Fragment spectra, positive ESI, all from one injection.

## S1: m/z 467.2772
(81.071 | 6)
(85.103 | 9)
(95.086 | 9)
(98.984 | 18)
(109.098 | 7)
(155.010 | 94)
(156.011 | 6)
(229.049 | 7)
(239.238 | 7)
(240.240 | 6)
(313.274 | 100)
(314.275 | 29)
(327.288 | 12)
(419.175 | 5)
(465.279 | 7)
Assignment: Composition C22H44O8P+; not identified further. Another ion of the same compound would help confirm this. Retention 394 s.

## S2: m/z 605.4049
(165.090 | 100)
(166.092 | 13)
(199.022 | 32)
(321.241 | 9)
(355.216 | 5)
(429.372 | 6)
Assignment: Likely formula C35H56O8 ([M+H]+, ion C35H57O8+). Likely class: Prenol lipids. Retention 445 s.
Peak formulas, by exact mass: 429.372 C29H49O2+ (loss of C6H8O6); 321.241 C20H33O3+; 165.090 C10H13O2+

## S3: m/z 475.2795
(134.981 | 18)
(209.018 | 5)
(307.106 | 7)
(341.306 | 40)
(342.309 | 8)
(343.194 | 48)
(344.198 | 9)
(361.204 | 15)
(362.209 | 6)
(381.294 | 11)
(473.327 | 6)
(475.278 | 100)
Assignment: Best ion formula, uncertain: C22H45NaO7P+. A better scan would help confirm this. Retention 482 s.

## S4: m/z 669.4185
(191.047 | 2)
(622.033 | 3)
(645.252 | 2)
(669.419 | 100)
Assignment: Composition C34H62NaO11+; not identified further. Another ion of the same compound would help confirm this. Retention 403 s.

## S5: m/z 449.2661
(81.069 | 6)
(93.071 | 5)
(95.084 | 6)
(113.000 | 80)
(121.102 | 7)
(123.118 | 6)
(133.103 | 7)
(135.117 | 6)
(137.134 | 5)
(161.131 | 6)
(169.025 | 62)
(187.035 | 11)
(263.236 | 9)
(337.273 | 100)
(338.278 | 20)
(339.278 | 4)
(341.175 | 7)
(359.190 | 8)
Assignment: Tentatively CCCCCC=CCC=CCCCCCCCC(=O)OCC(O)COP(=O)(O)OC or a related isomer (C22H41O7P, [M+H]+). Likely class: Glycerophospholipids. Retention 409 s.
Peak formulas, by exact mass: 337.273 C21H37O3+ (loss of CH5O4P); 263.236 C18H31O+ (loss of C4H11O6P); 187.035 C4H12O6P+; 169.025 C4H10O5P+; 161.131 C12H17+; 135.117 C10H15+; 113.000 CH6O4P+; 95.084 C7H11+; 81.069 C6H9+
Ranked candidates for C22H41O7P [M+H]+: CCCCCC=CCC=CCCCCCCCC(=O)OCC(O)COP(=O)(O)OC 58%; CCCCCC=CCC=CCCCCCCCC(=O)OC(CO)COP(=O)(O)OC (in silico) 4%; other 38%

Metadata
Species: Mus musculus
Instrument: impact
This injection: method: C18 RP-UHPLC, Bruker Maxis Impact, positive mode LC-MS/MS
